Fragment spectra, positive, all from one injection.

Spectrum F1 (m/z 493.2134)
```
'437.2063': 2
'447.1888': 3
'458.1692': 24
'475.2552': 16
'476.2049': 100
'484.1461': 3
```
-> Best ion formula, uncertain: C24H33N2O9+. This scan alone may not settle the call. Some main peaks are unassigned, so the spectrum may be mixed. It comes off at 594 s.

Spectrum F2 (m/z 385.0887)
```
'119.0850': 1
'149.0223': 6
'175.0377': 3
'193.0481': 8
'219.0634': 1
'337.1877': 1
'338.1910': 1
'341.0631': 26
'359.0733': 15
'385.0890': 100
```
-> Best ion formula, uncertain: C20H17O8+. Confidence 0.87. It comes off at 614 s.
Assigned peaks: 149.0223 = C8H5O3+; 175.0377 = C10H7O3+; 193.0481 = C10H9O4+; 341.0631 = C18H13O7+; 359.0733 = C18H15O8+; 385.0890 = C20H17O8+ precursor

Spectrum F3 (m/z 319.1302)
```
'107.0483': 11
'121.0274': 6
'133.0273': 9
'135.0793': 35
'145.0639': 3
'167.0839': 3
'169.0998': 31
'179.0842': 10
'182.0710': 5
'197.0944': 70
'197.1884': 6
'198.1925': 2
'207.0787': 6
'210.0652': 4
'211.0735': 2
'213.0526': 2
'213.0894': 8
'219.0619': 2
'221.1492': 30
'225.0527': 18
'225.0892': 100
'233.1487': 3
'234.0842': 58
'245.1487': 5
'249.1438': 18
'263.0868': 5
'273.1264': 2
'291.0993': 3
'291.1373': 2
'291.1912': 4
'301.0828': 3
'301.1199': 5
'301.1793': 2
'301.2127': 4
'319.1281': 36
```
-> Likely formula C21H18O3 ([M+H]+, ion C21H19O3+). Confidence 0.77. It comes off at 588 s.
Assigned peaks: 107.0483 = C7H7O+; 121.0274 = C7H5O2+; 133.0273 = C8H5O2+; 135.0793 = C9H11O+; 169.0998 = C13H13+; 179.0842 = C14H11+; 197.0944 = C14H13O+; 207.0787 = C15H11O+; 213.0894 = C14H13O2+; 225.0527 = C14H9O3+; 225.0892 = C15H13O2+; 301.1199 = C21H17O2+; 319.1281 = C21H19O3+ precursor

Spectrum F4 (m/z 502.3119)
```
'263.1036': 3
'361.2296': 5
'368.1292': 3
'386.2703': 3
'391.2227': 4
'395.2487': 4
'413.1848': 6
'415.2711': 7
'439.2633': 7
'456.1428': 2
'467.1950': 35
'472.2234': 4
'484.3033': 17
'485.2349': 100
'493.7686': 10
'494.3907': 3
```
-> Best ion formula, uncertain: C29H44NO6+. This scan alone may not settle the call. Some main peaks are unassigned, so the spectrum may be mixed. It comes off at 610 s.

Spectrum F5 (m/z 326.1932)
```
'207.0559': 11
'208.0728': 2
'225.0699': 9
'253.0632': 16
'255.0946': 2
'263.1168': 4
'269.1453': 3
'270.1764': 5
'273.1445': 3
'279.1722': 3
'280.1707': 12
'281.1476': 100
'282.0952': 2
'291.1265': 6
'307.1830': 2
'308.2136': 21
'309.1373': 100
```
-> Composition C17H28NO5+; not identified further. This scan alone may not settle the call. Some main peaks are unassigned, so the spectrum may be mixed. It comes off at 593 s.

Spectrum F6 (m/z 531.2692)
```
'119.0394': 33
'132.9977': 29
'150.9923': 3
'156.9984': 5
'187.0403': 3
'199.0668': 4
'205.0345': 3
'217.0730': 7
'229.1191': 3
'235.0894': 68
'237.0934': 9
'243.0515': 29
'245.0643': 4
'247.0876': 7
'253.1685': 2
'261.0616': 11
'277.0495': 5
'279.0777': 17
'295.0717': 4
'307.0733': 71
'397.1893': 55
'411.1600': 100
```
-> Best ion formula, uncertain: C33H39O6+. Another ion of the same compound would help confirm this. Some main peaks are unassigned, so the spectrum may be mixed. It comes off at 638 s.

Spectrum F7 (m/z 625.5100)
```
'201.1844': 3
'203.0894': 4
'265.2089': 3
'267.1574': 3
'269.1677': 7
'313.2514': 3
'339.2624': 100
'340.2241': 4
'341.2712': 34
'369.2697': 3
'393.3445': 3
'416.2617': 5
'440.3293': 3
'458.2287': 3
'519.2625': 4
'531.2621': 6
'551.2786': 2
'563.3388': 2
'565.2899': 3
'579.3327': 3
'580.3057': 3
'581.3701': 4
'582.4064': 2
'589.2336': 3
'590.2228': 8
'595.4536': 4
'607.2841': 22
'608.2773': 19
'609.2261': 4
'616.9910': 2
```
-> Best ion formula, uncertain: C39H70NaO4+. Another ion of the same compound would help confirm this. Confidence 0.87. It comes off at 591 s.
Assigned peaks: 339.2624 = C22H36NaO+

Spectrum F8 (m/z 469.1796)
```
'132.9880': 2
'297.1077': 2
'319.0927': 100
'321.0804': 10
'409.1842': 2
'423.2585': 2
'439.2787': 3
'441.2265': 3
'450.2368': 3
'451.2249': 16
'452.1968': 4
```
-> Likely formula C24H30O8 ([M+Na]+, ion C24H30NaO8+). This scan alone may not settle the call. Confidence 0.78. It comes off at 617 s.
Assigned peaks: 319.0927 = C18H16NaO4+

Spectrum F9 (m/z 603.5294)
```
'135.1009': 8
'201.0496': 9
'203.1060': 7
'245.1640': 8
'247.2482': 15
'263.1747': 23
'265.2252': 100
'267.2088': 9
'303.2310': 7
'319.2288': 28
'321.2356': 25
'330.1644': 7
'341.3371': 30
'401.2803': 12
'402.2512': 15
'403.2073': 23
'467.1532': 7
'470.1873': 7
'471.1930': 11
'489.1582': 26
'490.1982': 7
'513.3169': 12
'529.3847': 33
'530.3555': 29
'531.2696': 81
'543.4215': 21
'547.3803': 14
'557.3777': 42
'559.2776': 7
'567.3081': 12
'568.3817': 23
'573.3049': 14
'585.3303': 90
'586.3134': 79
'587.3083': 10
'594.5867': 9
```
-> Best ion formula, uncertain: C39H71O4+. Some main peaks are unassigned, so the spectrum may be mixed. It comes off at 634 s.

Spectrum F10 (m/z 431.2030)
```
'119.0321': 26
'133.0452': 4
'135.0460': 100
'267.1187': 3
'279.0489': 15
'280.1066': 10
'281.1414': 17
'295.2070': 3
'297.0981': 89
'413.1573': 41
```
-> Best ion formula, uncertain: C24H31O7+. This scan alone may not settle the call. Some main peaks are unassigned, so the spectrum may be mixed. It comes off at 611 s.

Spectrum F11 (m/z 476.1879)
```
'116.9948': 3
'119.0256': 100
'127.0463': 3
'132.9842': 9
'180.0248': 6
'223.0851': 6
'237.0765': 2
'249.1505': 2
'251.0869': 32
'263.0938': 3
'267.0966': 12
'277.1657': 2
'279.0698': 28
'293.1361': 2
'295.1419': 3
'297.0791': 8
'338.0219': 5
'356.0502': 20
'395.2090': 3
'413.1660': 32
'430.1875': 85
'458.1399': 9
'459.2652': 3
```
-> Best ion formula, uncertain: C24H30NO9+. This scan alone may not settle the call. It comes off at 616 s.

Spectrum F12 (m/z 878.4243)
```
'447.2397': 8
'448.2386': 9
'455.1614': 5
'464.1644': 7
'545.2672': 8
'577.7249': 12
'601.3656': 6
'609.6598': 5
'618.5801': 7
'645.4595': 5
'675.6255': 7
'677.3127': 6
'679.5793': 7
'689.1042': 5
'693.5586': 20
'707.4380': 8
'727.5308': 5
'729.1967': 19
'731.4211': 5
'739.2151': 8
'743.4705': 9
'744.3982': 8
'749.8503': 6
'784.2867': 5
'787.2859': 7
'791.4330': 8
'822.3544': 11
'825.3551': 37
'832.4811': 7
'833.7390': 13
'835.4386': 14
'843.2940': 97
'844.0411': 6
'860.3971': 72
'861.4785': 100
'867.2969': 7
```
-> Best ion formula, uncertain: C48H64NO14+. Another ion of the same compound would help confirm this. Some main peaks are unassigned, so the spectrum may be mixed. It comes off at 604 s.

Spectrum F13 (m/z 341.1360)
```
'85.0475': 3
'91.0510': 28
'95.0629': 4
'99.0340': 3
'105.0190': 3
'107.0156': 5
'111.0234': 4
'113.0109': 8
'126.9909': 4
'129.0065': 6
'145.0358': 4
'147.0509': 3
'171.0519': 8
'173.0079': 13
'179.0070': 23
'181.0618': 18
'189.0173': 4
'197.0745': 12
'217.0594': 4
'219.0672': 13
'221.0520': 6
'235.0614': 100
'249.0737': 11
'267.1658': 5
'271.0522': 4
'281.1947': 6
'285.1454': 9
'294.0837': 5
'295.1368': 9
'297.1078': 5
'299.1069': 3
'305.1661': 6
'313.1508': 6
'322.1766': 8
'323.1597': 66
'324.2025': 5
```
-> Composition C20H21O5+; not identified further. This scan alone may not settle the call. Some main peaks are unassigned, so the spectrum may be mixed. It comes off at 623 s.

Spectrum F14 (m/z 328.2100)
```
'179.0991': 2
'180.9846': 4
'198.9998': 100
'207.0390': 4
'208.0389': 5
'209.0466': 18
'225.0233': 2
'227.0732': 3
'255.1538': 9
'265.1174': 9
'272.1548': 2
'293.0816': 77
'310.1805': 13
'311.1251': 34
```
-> Best ion formula, uncertain: C17H30NO5+. This scan alone may not settle the call. Some main peaks are unassigned, so the spectrum may be mixed. It comes off at 613 s.

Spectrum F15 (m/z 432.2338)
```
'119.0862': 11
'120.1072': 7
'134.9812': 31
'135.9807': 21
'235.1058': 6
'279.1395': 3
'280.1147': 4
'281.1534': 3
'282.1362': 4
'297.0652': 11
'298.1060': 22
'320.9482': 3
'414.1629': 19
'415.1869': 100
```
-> Best ion formula, uncertain: C24H34NO6+. This scan alone may not settle the call. Some main peaks are unassigned, so the spectrum may be mixed. It comes off at 602 s.

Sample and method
Organism or sample type: Homo sapiens
MS platform: LTQ Orbitrap Velos
Study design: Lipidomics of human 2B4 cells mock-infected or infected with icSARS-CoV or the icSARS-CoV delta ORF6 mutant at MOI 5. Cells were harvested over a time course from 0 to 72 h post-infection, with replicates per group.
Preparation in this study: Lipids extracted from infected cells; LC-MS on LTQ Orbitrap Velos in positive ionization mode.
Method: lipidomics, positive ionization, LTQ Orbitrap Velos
Strain: 2B4
Dose: MOI 5
Time: 24 h post-infection
Treatment: icSARS-CoV infection
Material: cells
Study: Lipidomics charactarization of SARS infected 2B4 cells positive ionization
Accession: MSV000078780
